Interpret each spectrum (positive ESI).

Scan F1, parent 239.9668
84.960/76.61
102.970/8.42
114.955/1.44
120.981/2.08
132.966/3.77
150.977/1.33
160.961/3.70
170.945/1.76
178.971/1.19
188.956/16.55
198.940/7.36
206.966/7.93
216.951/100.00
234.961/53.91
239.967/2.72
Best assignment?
Reads as inorganic or metal-containing ion. RT = 0.6 min

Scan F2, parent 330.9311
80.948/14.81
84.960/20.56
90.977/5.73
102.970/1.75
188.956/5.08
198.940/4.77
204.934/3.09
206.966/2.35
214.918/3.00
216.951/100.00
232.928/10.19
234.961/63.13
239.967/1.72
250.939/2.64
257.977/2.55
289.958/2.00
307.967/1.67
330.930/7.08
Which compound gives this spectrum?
Reads as inorganic or metal-containing ion. RT = 0.6 min

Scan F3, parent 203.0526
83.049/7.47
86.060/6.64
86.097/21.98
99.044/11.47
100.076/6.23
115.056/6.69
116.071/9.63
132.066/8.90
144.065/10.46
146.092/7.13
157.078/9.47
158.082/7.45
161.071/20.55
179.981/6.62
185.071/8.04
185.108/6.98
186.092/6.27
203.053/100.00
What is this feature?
Unknown. RT = 0.7 min

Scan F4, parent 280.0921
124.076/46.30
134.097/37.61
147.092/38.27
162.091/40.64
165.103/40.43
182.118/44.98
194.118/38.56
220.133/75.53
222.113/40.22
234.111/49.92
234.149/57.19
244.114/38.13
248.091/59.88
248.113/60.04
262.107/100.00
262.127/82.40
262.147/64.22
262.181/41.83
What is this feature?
Ion formula C8H20NNaO6P+; adduct and structure open. This ion alone may not settle the call. RT = 0.7 min

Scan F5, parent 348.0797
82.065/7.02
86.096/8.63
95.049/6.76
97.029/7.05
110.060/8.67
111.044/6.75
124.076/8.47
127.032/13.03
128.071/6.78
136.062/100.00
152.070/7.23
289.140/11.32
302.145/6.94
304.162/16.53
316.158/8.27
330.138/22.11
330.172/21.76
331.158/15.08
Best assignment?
By mass alone: 136.062 C5H6N5+, 128.071 C6H10NO2+, 124.076 C7H10NO+, 111.044 C6H7O2+, 110.060 C6H8NO+, 97.029 C5H5O2+, 95.049 C6H7O+, 86.096 C5H12N+, 82.065 C5H8N+. Tentative formulas, best first: C11H18N5O4S2+ (score 0.17, explains 55%). RT = 0.7 min

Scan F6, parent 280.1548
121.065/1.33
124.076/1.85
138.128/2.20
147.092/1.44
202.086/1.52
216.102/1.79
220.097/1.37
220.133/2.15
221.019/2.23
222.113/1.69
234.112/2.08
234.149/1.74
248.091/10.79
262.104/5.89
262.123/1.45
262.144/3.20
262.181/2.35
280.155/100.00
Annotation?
Tentative composition C15H22NO4+. A better scan would help confirm this. RT = 0.7 min

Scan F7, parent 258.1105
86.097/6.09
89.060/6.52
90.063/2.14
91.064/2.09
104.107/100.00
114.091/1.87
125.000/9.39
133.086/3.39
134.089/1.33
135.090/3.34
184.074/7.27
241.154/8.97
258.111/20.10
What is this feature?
Tentative formulas, best first: C8H21NO6P+ (score 0.59, explains 73%); C10H21KNO4+ (score 0.12, explains 73%). Assuming C8H21NO6P+: main product ions: 184.074 C5H15NO4P+, 125.000 C2H6O4P+, 104.107 C5H14NO+, 89.060 C4H9O2+, 86.097 C5H12N+. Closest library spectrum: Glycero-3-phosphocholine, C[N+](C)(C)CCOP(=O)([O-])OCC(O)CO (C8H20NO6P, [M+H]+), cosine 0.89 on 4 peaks; too weak to name it. RT = 0.7 min

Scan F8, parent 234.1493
132.081/0.50 "C9H10N+"
133.089/0.59
150.078/0.53
160.112/0.51 "C11H14N+ (loss of C3H6O2)"
174.128/1.12 "C12H16N+ (loss of C2H4O2)"
188.107/1.28 "C12H14NO+ (loss of C2H6O)"
188.143/0.69 "C13H18N+ (loss of CH2O2)"
202.123/1.23 "C13H16NO+ (loss of CH4O)"
216.103/1.84
216.139/1.41 "C14H18NO+ (loss of H2O)"
234.149/100.00 "precursor"
What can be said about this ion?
Ion formula C14H20NO2+; adduct and structure open. RT = 0.7 min

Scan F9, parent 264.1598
102.091/0.98 "C5H12NO+"
144.066/1.67 "C6H10NO3+"
176.107/0.93 "C11H14NO+ (loss of C4H8O2)"
190.123/1.59 "C12H16NO+ (loss of C3H6O2)"
196.097/2.68 "C10H14NO3+ (loss of C5H8)"
200.107/1.20 "C13H14NO+ (loss of C2H8O2)"
202.123/1.28 "C13H16NO+ (loss of C2H6O2)"
204.102/1.54 "C12H14NO2+ (loss of C3H8O)"
204.139/1.44 "C13H18NO+ (loss of C2H4O2)"
218.118/2.72 "C13H16NO2+ (loss of C2H6O)"
220.133/1.86 "C13H18NO2+ (loss of C2H4O)"
228.103/1.00
232.097/2.86
232.134/0.94 "C14H18NO2+ (loss of CH4O)"
246.112/7.76
246.129/1.01
246.152/2.72
264.160/100.00 "precursor"
What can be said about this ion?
Ion formula C15H22NO3+; adduct and structure open. RT = 0.7 min

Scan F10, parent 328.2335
85.029/17.25 "C4H5O2+"
87.044/21.12 "C4H7O2+"
89.060/87.21 "C4H9O2+"
97.029/11.40 "C5H5O2+"
99.044/9.75 "C5H7O2+"
103.039/8.25 "C4H7O3+"
111.044/8.80 "C6H7O2+"
115.039/7.04 "C5H7O3+"
127.039/9.76 "C6H7O3+"
133.086/66.11 "C6H13O3+"
159.082/8.54
177.113/21.23 "C8H17O4+"
195.123/9.22 "C8H19O5+"
264.087/7.03
283.176/100.00 "C12H27O7+ (loss of C2H7N)"
293.105/8.21
310.093/11.31
311.122/15.58
Best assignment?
Tentative composition C14H34NO7+. RT = 0.7 min.
Ranked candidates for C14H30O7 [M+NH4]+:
  CCOCCOCCOCCOCCOCCOCCO 0.10
  CCC(O)COCCOCCOCCOCCOCCO 0.04
  not listed 0.86

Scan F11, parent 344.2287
85.029/8.87 "C4H5O2+"
87.044/10.33 "C4H7O2+"
89.060/100.00 "C4H9O2+"
97.029/6.93 "C5H5O2+"
115.056/12.87
127.039/6.85 "C6H7O3+"
133.086/73.78 "C6H13O3+"
145.050/3.95
159.082/6.16
177.112/16.05 "C8H17O4+"
195.123/8.07 "C8H19O5+"
203.108/8.36
239.149/3.85
283.176/4.44 "C12H27O7+ (loss of C2H7NO)"
291.087/4.08
309.099/6.82
327.109/5.56
327.202/35.96 "C14H31O8+ (loss of NH3)"
Annotation?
[M+NH4]+ of C14H30O8; probably heptaethylene glycol, OCCOCCOCCOCCOCCOCCOCCO or a near isomer. RT = 0.7 min.
Ranked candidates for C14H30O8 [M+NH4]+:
  heptaethylene glycol, OCCOCCOCCOCCOCCOCCOCCO 0.14
  not listed 0.86

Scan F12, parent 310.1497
85.029/39.60 "C4H5O2+"
87.044/52.00 "C4H7O2+"
95.049/28.26 "C6H7O+"
97.029/32.21 "C5H5O2+"
99.044/26.93 "C5H7O2+"
101.060/28.22 "C5H9O2+"
111.044/35.64 "C6H7O2+"
113.060/30.34 "C6H9O2+"
116.071/41.00 "C5H10NO2+"
127.039/35.80 "C6H7O3+"
130.086/49.37 "C6H12NO2+"
164.092/59.00 "C6H14NO4+"
260.113/26.28 "C11H18NO6+ (loss of CH6O2)"
265.120/52.77
278.125/66.07 "C11H20NO7+ (loss of CH4O)"
292.081/45.20
292.141/100.00
293.113/75.42
What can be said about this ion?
Ion formula C12H24NO8+; adduct and structure open. RT = 0.8 min

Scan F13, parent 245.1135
83.049/2.02 "C5H7O+"
97.028/3.23 "C5H5O2+"
99.044/2.71 "C5H7O2+"
100.112/15.87 "C6H14N+"
111.043/2.55 "C6H7O2+"
126.054/3.18 "C6H8NO2+"
137.070/1.84 "C7H9N2O+"
138.055/1.87 "C7H8NO2+"
144.065/2.20 "C6H10NO3+"
186.100/19.03
199.107/2.74 "C9H15N2O3+ (loss of CH2O2)"
203.102/3.24 "C8H15N2O4+ (loss of C2H2O)"
209.093/4.50 "C10H13N2O3+ (loss of 2 H2O)"
209.165/3.52
227.103/3.13 "C10H15N2O4+ (loss of H2O)"
227.174/2.13
230.090/15.72 "C9H14N2O5+•"
245.112/100.00 "precursor"
What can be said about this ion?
[M+H]+ of C10H16N2O5; best candidate, uncertain: palythine, COC1C(=N)CC(O)(CO)CC1=NCC(=O)O. Likely class: Carboxylic acids and derivatives. RT = 0.8 min.
Ranked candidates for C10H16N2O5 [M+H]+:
  palythine, COC1C(=N)CC(O)(CO)CC1=NCC(=O)O 0.67
  not listed 0.33

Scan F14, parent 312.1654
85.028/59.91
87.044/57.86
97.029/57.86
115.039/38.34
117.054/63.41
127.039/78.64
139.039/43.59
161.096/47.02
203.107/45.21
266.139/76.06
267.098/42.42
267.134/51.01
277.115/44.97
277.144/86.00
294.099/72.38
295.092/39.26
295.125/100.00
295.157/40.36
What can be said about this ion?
Ion formula C12H26NO8+; adduct and structure open. This ion alone may not settle the call. RT = 0.8 min

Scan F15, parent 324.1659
87.044/17.71 "C4H7O2+"
88.076/13.48 "C4H10NO+"
98.060/15.80 "C5H8NO+"
112.051/11.74
118.086/9.02 "C5H12NO2+"
121.029/15.89 "C7H5O2+"
126.055/8.98 "C6H8NO2+"
130.086/45.68 "C6H12NO2+"
144.102/15.70 "C7H14NO2+"
146.081/18.88 "C6H12NO3+"
160.097/26.66 "C7H14NO3+"
181.050/12.68
274.129/10.43 "C12H20NO6+ (loss of CH6O2)"
288.108/8.94
288.144/13.59 "C13H22NO6+ (loss of 2 H2O)"
292.139/25.71 "C12H22NO7+ (loss of CH4O)"
306.155/67.29 "C13H24NO7+ (loss of H2O)"
324.166/100.00 "precursor"
What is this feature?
Ion formula C13H26NO8+; adduct and structure open. A better scan would help confirm this. RT = 0.9 min

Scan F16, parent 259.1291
83.049/3.91
83.086/2.81
100.112/100.00 "C6H14N+"
111.044/10.27 "C6H7O2+"
114.091/2.82
115.075/3.51
117.139/7.97
128.071/2.70
129.055/2.65
184.085/5.06
209.165/24.80
210.149/5.65
213.086/3.25
223.107/2.73
227.176/11.01
241.118/4.30 "C11H17N2O4+ (loss of H2O)"
244.105/9.21
259.130/54.17 "precursor"
Best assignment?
C11H19N2O5+; most likely C11H18N2O5 as [M+H]+. No structure assigned. RT = 0.9 min

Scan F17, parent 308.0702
111.044/7.42 "C6H7O2+"
115.032/12.86 "C4H7N2S+"
126.055/8.13 "C6H8NO2+"
135.044/13.68 "C8H7O2+"
137.095/8.27 "C7H11N3+•"
138.055/11.94 "C7H8NO2+"
139.032/10.55
164.071/13.76 "C9H10NO2+"
195.064/9.15 "C8H9N3O3+•"
206.028/6.68 "C10H8NO2S+"
262.065/11.80 "C12H12N3O2S+ (loss of CH2O2)"
264.080/12.49 "C12H14N3O2S+ (loss of CO2)"
272.113/7.34
277.177/12.86
280.076/10.77 "C12H14N3O3S+ (loss of CO)"
290.124/7.20
291.134/9.28
308.070/100.00 "precursor"
What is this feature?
C13H14N3O4S+; most likely C13H13N3O4S as [M+H]+. No structure assigned. A better scan would help confirm this. RT = 1.0 min

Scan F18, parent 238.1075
83.049/4.50 "C5H7O+"
84.057/4.67
97.029/7.71 "C5H5O2+"
99.044/6.29 "C5H7O2+"
111.044/5.68 "C6H7O2+"
124.076/6.22 "C7H10NO+"
136.076/3.71 "C8H10NO+"
141.055/4.15 "C7H9O3+ (loss of C5H7NO)"
147.048/21.44
153.055/3.64 "C8H9O3+ (loss of C4H7NO)"
161.027/4.99
171.065/7.81 "C8H11O4+ (loss of C4H5N)"
178.086/69.38 "C10H12NO2+ (loss of C2H4O2)"
185.081/4.66 "C9H13O4+ (loss of C3H3N)"
192.102/4.56 "C11H14NO2+ (loss of CH2O2)"
193.053/17.04
220.098/8.43 "C12H14NO3+ (loss of H2O)"
238.108/100.00 "precursor"
Which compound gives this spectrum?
C12H16NO4+; most likely C12H15NO4 as [M+H]+. No structure assigned. RT = 1.0 min

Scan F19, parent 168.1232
89.060/100.00 "C4H9O2+ (*CCOCCO)"
107.070/5.05 "C4H11O3+ (*OCCOCCO)"
126.055/2.18
133.086/12.74 "C6H13O3+ (loss of H2O + NH3)"
136.076/1.12
140.071/1.11
150.055/1.36
150.092/1.41
151.097/52.64 "C6H15O4+ (loss of NH3)"
Identity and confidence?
Likely Triethylene glycol, OCCOCCOCCO (C6H14O4, [M+NH4]+). Likely class: Organooxygen compounds. RT = 1.0 min.
Ranked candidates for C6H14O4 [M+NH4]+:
  Triethylene glycol, OCCOCCOCCO 0.81
  not listed 0.19

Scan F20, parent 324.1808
85.029/1.69 "C4H5O2+"
87.044/1.48 "C4H7O2+"
99.044/1.42 "C5H7O2+"
101.060/1.30 "C5H9O2+"
111.044/1.30 "C6H7O2+"
124.076/1.67 "C7H10NO+"
127.039/1.26 "C6H7O3+"
130.086/1.58 "C6H12NO2+"
146.082/1.32 "C6H12NO3+"
193.044/1.37
260.091/1.24
279.098/1.81
279.134/1.69
306.103/3.27
306.142/2.27
307.093/1.86
307.129/5.40
324.181/100.00 "precursor"
Identity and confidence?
Tentative composition C17H26NO5+. This ion alone may not settle the call. RT = 1.1 min

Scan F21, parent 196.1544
75.044/8.07 "C3H7O2+"
85.029/14.69 "C4H5O2+"
87.044/45.41 "C4H7O2+"
89.060/100.00 "C4H9O2+"
90.063/88.13
97.029/7.45
99.044/6.11 "C5H7O2+ (loss of C3H15NO2)"
101.060/24.62 "C5H9O2+ (loss of C3H13NO2)"
115.039/11.05
129.055/12.06
133.086/12.85 "C6H13O3+ (loss of C2H9NO)"
134.089/33.54
136.076/7.74
147.065/23.12
150.091/7.98
164.071/8.07
178.049/7.46
178.085/12.87
Annotation?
Tentative composition C8H22NO4+. RT = 1.1 min.
Ranked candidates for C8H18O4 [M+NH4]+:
  2-[2-(2-Ethoxyethoxy)ethoxy]ethanol, CCOCCOCCOCCO 0.34
  not listed 0.66

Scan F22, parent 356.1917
83.050/46.26 "C5H7O+"
85.029/61.76 "C4H5O2+"
87.044/45.52 "C4H7O2+"
97.029/29.48 "C5H5O2+"
99.044/64.36 "C5H7O2+"
101.060/34.15 "C5H9O2+"
111.044/74.08 "C6H7O2+"
113.060/28.05 "C6H9O2+"
125.060/26.22 "C7H9O2+"
127.039/29.78 "C6H7O3+"
129.055/48.09 "C6H9O3+"
293.113/32.57
310.094/24.02
311.125/32.85
321.103/58.10
338.087/28.60
338.126/29.78
339.115/100.00
Best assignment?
C14H30NO9+; most likely C14H26O9 as [M+NH4]+. No structure assigned. RT = 1.2 min

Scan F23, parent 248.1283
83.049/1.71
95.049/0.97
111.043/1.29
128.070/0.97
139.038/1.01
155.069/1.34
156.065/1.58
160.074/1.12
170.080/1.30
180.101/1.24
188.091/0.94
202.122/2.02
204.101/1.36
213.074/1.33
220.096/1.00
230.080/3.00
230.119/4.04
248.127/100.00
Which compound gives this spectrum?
Losses from the precursor: H2O to 230.119, CH2O2 to 202.122. By mass alone: 83.049 C5H7O+. RT = 1.4 min

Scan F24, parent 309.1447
245.092/2.98 "C13H13N2O3+ (loss of C2H8O2)"
245.128/3.24 "C14H17N2O2+ (loss of CH2O2 + H2O)"
246.076/2.81 "C13H12NO4+ (loss of C2H9NO)"
247.107/3.39 "C13H15N2O3+ (loss of C2H6O2)"
247.145/3.19 "C14H19N2O2+ (loss of CH2O3)"
250.155/2.93
263.104/6.19 "C13H15N2O4+ (loss of C2H6O)"
263.140/3.79 "C14H19N2O3+ (loss of CH2O2)"
265.119/2.66 "C13H17N2O4+ (loss of C2H4O)"
273.087/6.17
273.122/3.41
277.119/2.83 "C14H17N2O4+ (loss of CH4O)"
291.098/24.28
291.134/21.13 "C15H19N2O4+ (loss of H2O)"
291.170/2.63
292.082/5.57
292.124/5.62
309.146/100.00 "precursor"
Identity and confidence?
Ion formula C15H21N2O5+; adduct and structure open. RT = 1.6 min

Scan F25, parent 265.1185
126.055/3.12 "C6H8NO2+"
188.093/3.69 "C8H14NO4+ (loss of C5H3N)"
191.118/3.06 "C11H15N2O+ (loss of C2H2O3)"
197.101/3.00
201.103/2.38 "C12H13N2O+ (loss of CH2O2 + H2O)"
203.118/3.30 "C12H15N2O+ (loss of CH2O3)"
219.114/8.95 "C12H15N2O2+ (loss of CH2O2)"
219.151/2.44
220.097/2.49 "C12H14NO3+ (loss of CH3NO)"
221.129/3.27 "C12H17N2O2+ (loss of CO2)"
229.098/3.98 "C13H13N2O2+ (loss of 2 H2O)"
237.123/3.38 "C12H17N2O3+ (loss of CO)"
247.069/2.03
247.108/22.79 "C13H15N2O3+ (loss of H2O)"
247.144/6.63
248.091/3.55
248.129/2.08
265.120/100.00 "precursor"
Best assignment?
Tentative composition C13H17N2O4+. RT = 1.7 min

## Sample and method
Source given for the study: Ocean Environmental Samples
MS platform: Q Exactive
Run details: method: Q Exactive
Project: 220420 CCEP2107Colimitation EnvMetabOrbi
